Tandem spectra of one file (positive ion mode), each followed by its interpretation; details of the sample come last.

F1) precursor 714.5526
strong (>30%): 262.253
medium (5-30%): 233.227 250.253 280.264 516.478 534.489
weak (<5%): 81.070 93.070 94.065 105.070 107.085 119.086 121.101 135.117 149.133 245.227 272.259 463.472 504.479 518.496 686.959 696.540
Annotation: A weak lead: HexCer 34:2;O3, C40H75NO9, [M+H]+. Estimated probability 0.51. RT 6.3 min.
Peaks:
  696.540 = C40H74NO8+ (H2O lost)
  534.489 = C34H64NO3+
  516.478 = C34H62NO2+
  280.264 = C18H34NO+
  262.253 = C18H32N+
  250.253 = C17H32N+
  245.227 = C18H29+
  233.227 = C17H29+

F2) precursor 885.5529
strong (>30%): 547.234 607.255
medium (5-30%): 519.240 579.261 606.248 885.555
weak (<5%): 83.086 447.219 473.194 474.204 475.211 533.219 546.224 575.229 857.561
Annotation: Tentatively Pheophytin-b, C=Cc1c(C)c2cc3nc(c4c5[nH]c(cc6nc(cc1[nH]2)C(C=O)=C6CC)c(C)c5C(=O)C4C(=O)OC)C(CCC(=O)OCC=C(C)CCCC(C)CCCC(C)CCCC(C)C)C3C or a related isomer (C55H72N4O6, [M+H]+). Likely class: Tetrapyrroles and derivatives. Estimated probability 0.67. RT 6.3 min.
Peaks:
  885.555 = precursor
  857.561 = C54H73N4O5+ (CO lost)
  607.255 = C35H35N4O6+
  606.248 = C35H34N4O6+•
  579.261 = C34H35N4O5+
  547.234 = C33H31N4O4+
  519.240 = C32H31N4O3+
  475.211 = C29H31O6+
Ranked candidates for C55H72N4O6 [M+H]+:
  Pheophytin-b, C=Cc1c(C)c2cc3nc(c4c5[nH]c(cc6nc(cc1[nH]2)C(C=O)=C6CC)c(C)c5C(=O)C4C(=O)OC)C(CCC(=O)OCC=C(C)CCCC(C)CCCC(C)CCCC(C)C)C3C: 67%
  something else: 33%

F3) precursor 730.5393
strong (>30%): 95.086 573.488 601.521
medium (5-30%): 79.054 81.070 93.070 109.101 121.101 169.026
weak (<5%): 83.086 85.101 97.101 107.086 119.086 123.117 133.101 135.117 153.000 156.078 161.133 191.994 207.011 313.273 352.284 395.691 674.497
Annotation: Best ion formula, uncertain: C40H77NO8P+. Estimated probability 0.55. RT 6.5 min.
Peaks:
  601.521 = C39H69O4+
  573.488 = C37H65O4+
  313.273 = C19H37O3+
  169.026 = C4H10O5P+
  135.117 = C10H15+
  121.101 = C9H13+
  109.101 = C8H13+
  97.101 = C7H13+
  95.086 = C7H11+
  93.070 = C7H9+
  81.070 = C6H9+
  79.054 = C6H7+

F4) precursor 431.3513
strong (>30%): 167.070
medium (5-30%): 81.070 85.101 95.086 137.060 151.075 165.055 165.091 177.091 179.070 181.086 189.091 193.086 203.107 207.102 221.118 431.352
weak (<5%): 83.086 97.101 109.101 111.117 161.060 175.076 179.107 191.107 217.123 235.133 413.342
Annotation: Likely formula C28H46O3 ([M+H]+, ion C28H47O3+). Likely class: Prenol lipids. Estimated probability 0.75. RT 6.5 min.
Peaks:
  431.352 = precursor
  221.118 = C13H17O3+
  217.123 = C14H17O2+
  207.102 = C12H15O3+
  203.107 = C13H15O2+
  193.086 = C11H13O3+
  189.091 = C12H13O2+
  181.086 = C10H13O3+
  179.070 = C10H11O3+
  177.091 = C11H13O2+
  175.076 = C11H11O2+
  167.070 = C9H11O3+
  165.091 = C10H13O2+
  165.055 = C9H9O3+
  151.075 = C9H11O2+
  137.060 = C8H9O2+
  97.101 = C7H13+
  95.086 = C7H11+
  85.101 = C6H13+
  83.086 = C6H11+
  81.070 = C6H9+
Ranked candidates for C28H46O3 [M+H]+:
  CC(=CCC1=C(O)C(C)=C(C)C(=O)C1=O)CCCC(C)CCCC(C)CCCC(C)C: 25%
  CC1=C(C)C2=C(CCC(C)(CCCC(C)CCCC(C)CCCC(C)C)O2)C(=O)C1=O: 19%
  2-hexadecyl-2,7,8-trimethyl-3,4-dihydrochromene-5,6-dione, CCCCCCCCCCCCCCCCC1(C)CCC2=C(O1)C(C)=C(C)C(=O)C2=O: 3%
  something else: 53%

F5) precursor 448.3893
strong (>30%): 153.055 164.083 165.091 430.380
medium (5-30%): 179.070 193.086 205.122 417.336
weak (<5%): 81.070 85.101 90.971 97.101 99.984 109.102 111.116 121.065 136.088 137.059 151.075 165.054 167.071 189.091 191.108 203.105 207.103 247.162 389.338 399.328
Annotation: Small ions: 165.091 C10H13O2+, 153.055 C8H9O3+. RT 6.5 min.

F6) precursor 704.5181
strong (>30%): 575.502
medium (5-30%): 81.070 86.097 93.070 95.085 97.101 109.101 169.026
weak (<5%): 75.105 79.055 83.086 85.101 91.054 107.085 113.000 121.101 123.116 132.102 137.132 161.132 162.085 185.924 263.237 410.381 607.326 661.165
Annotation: Small ions: 109.101 C8H13+, 97.101 C7H13+, 95.085 C7H11+, 93.070 C7H9+, 86.097 C5H12N+, 81.070 C6H9+. RT 6.5 min.

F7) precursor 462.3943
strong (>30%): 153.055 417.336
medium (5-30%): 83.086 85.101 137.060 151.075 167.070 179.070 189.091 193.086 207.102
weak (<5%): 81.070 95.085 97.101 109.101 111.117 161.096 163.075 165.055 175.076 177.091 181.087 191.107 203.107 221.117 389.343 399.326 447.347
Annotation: Neutral losses: C2H7N to 417.336. Small ions: 153.055 C8H9O3+, 151.075 C9H11O2+, 137.060 C8H9O2+, 85.101 C6H13+, 83.086 C6H11+. RT 6.5 min.

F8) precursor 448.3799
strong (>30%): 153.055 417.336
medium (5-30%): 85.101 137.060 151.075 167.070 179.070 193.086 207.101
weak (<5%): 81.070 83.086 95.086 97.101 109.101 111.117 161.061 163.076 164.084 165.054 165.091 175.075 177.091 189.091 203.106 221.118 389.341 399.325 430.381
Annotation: Small ions: 167.070 C9H11O3+, 153.055 C8H9O3+, 137.060 C8H9O2+, 85.101 C6H13+. RT 6.5 min.

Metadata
Organism: Cucumis melo
Acquired on: Q Exactive
Study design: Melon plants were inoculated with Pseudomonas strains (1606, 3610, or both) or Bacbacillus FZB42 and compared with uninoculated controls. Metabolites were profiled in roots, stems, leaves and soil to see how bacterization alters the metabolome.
Material: leaf 5
Treatment: Pseudomonas 3610
Study: bacterized plants
